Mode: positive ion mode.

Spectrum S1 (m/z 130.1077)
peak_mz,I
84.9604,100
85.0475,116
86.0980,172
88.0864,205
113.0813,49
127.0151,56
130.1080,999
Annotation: Losses from the precursor: NH3 to 113.0813. Small ions: 113.0813 C4H9N4+, 88.0864 C3H10N3+. It comes off at 32 s.

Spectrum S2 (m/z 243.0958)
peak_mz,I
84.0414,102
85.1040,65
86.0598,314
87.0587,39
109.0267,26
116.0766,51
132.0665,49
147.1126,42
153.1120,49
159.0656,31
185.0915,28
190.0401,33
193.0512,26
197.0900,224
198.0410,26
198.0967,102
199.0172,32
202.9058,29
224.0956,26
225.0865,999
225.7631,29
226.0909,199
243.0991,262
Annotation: Losses from the precursor: CH2O2 to 197.0900. Small ions: 86.0598 C4H8NO+. It comes off at 37 s.

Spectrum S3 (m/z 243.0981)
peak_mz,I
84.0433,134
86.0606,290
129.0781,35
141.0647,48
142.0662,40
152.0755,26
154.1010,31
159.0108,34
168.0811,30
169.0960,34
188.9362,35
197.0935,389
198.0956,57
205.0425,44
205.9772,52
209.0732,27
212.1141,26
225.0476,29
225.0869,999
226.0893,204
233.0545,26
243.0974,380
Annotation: Tentative composition C10H15N2O5+. This ion alone may not settle the call. Estimated probability 0.69. It comes off at 38 s.
Peak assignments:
  243.0974: precursor
  225.0869: C10H13N2O4+ loss of H2O
  141.0647: C6H9N2O2+ loss of C4H6O3
  86.0606: C4H8NO+ loss of C6H7NO4
  84.0433: C4H6NO+ loss of C6H9NO4

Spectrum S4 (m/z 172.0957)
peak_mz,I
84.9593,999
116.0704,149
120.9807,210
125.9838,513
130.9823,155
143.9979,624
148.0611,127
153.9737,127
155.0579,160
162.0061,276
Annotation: Tentative composition C8H14NO3+. This scan alone may not settle the call. Some main peaks are unassigned, so the spectrum may be mixed. It comes off at 48 s.

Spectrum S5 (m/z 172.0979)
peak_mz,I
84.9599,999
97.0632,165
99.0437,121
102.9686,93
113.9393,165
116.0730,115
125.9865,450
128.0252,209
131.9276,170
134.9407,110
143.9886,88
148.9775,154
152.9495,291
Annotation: Tentative composition C8H14NO3+. This scan alone may not settle the call. Some main peaks are unassigned, so the spectrum may be mixed. It comes off at 50 s.

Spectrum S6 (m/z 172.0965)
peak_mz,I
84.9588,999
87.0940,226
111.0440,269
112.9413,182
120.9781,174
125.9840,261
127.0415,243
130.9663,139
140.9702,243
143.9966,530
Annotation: Tentative composition C8H14NO3+. Some main peaks are unassigned, so the spectrum may be mixed. It comes off at 51 s.

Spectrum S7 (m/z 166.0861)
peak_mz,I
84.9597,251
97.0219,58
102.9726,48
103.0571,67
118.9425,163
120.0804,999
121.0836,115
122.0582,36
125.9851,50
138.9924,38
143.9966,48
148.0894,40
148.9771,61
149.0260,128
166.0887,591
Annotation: Losses from the precursor: CH2O2 to 120.0804. Small ions: 120.0804 C8H10N+. Formula candidates: C9H12NO2+ (22% of fragment height). It comes off at 57 s.

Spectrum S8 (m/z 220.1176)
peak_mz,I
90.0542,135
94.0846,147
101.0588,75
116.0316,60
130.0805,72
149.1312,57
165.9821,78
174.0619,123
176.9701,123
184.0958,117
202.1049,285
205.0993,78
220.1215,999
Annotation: Losses from the precursor: 2 H2O to 184.0958. Small ions: 90.0542 C3H8NO2+. It comes off at 104 s.

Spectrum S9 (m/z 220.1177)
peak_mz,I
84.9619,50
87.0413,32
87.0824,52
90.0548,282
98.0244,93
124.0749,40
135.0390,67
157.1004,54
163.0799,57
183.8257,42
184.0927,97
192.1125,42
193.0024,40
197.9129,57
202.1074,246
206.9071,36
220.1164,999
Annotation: C9H18NO5+; most likely C9H17NO5 as [M+H]+. No structure assigned. Estimated probability 0.85. It comes off at 105 s.
Possible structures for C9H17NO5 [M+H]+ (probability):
  pantothenic acid, CC(C)(CO)C(O)C(=O)NCCC(=O)O, p=0.43
  other, p=0.57
Peak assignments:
  220.1164: precursor
  202.1074: C9H16NO4+ loss of H2O
  124.0749: C7H10NO+ loss of C2H8O4
  98.0244: C4H4NO2+ loss of C5H14O3
  90.0548: C3H8NO2+ loss of C6H10O3

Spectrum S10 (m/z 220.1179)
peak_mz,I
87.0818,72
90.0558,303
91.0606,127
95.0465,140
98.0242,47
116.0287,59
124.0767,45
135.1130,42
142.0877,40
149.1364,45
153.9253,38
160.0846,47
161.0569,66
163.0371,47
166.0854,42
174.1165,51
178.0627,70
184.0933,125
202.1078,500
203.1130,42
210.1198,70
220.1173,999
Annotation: C9H18NO5+; most likely C9H17NO5 as [M+H]+. No structure assigned. Estimated probability 0.88. It comes off at 106 s.
Possible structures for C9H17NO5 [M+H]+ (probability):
  pantothenic acid, CC(C)(CO)C(O)C(=O)NCCC(=O)O, p=0.43
  other, p=0.57
Peak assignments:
  220.1173: precursor
  202.1078: C9H16NO4+ loss of H2O
  166.0854: C9H12NO2+ loss of 3 H2O
  98.0242: C4H4NO2+ loss of C5H14O3
  90.0558: C3H8NO2+ loss of C6H10O3

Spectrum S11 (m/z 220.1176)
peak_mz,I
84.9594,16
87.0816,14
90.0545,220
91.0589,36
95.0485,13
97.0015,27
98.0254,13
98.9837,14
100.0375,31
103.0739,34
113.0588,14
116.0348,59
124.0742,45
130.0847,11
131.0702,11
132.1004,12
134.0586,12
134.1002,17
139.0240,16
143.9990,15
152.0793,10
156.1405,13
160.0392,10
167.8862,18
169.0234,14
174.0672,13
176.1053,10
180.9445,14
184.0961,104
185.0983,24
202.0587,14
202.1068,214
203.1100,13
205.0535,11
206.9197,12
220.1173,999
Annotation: [M+H]+ of C9H17NO5, probably pantothenic acid, CC(C)(CO)C(O)C(=O)NCCC(=O)O. Likely class: Organooxygen compounds. This scan alone may not settle the call. Estimated probability 0.86. It comes off at 108 s.
Possible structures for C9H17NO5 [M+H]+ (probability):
  pantothenic acid, CC(C)(CO)C(O)C(=O)NCCC(=O)O, p=0.86
  other, p=0.14
Peak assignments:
  220.1173: precursor
  202.1068: C9H16NO4+ loss of H2O
  184.0961: C9H14NO3+ loss of 2 H2O
  131.0702: C6H11O3+ (*C(=O)C(O)C(C)(C)CO)
  116.0348: C4H6NO3+ (*C(=O)NCCC(=O)O)
  113.0588: C6H9O2+ loss of C3H9NO3
  95.0485: C6H7O+ loss of C3H11NO4
  90.0545: C3H8NO2+ loss of C6H10O3

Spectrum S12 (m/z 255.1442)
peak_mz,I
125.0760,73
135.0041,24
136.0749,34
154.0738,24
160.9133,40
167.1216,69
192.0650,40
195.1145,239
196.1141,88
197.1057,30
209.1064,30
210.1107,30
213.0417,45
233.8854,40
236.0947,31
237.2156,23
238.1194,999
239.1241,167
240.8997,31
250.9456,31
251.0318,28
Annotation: Tentative composition C11H19N4O3+. This scan alone may not settle the call. Estimated probability 0.83. It comes off at 111 s.
Peak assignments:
  238.1194: C11H16N3O3+ loss of NH3

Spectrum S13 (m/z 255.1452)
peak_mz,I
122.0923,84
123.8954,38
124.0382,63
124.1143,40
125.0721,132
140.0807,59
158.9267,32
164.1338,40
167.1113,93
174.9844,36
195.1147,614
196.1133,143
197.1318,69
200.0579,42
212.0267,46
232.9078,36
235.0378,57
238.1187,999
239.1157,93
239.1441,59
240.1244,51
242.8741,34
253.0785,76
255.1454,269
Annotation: Tentative composition C11H19N4O3+. This scan alone may not settle the call. Estimated probability 0.86. It comes off at 113 s.
Peak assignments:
  255.1454: precursor
  238.1187: C11H16N3O3+ loss of NH3
  140.0807: C6H10N3O+ loss of C5H9NO2
  124.0382: C6H6NO2+ loss of C5H13N3O
  122.0923: C3H12N3O2+ loss of C8H7NO

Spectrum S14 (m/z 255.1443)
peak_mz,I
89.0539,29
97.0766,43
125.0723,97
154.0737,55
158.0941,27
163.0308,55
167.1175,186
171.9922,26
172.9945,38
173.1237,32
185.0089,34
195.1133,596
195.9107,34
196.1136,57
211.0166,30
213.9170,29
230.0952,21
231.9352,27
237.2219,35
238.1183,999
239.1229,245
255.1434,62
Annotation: Tentative composition C11H19N4O3+. This scan alone may not settle the call. Estimated probability 0.81. It comes off at 114 s.
Peak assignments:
  255.1434: precursor
  238.1183: C11H16N3O3+ loss of NH3
  195.1133: C10H15N2O2+ loss of CH4N2O
  167.1175: C9H15N2O+ loss of C2H4N2O2
  97.0766: C5H9N2+ loss of C6H10N2O3

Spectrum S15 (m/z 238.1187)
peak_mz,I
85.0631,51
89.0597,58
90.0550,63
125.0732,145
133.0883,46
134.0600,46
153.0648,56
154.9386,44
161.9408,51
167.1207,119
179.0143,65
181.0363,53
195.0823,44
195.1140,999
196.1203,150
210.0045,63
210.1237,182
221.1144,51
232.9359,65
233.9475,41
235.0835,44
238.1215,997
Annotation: Losses from the precursor: CO to 210.1237. Small ions: 90.0550 C3H8NO2+, 89.0597 C4H9O2+. It comes off at 115 s.

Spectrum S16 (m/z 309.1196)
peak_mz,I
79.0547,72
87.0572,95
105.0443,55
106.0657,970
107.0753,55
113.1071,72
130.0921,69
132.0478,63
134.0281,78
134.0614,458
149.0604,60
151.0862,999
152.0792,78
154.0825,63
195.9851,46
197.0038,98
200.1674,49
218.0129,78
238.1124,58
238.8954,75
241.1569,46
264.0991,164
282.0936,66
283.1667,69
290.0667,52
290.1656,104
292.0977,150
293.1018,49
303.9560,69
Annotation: Small ions: 113.1071 C6H13N2+, 106.0657 C7H8N+, 105.0443 C6H5N2+, 79.0547 C6H7+. It comes off at 115 s.

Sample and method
Species: Homo sapiens
Instrument: maXis impact HD
Study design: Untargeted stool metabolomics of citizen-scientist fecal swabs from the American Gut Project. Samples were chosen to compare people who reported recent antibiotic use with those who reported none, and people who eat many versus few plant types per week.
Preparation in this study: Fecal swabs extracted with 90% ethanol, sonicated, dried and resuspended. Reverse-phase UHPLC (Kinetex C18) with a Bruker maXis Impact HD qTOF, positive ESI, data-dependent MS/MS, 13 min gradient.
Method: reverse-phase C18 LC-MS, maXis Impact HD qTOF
Extract: 90% ethanol-water
Material: stool (fecal swab)
Dataset: American Gut Phase 1 - Metabolomics
Accession: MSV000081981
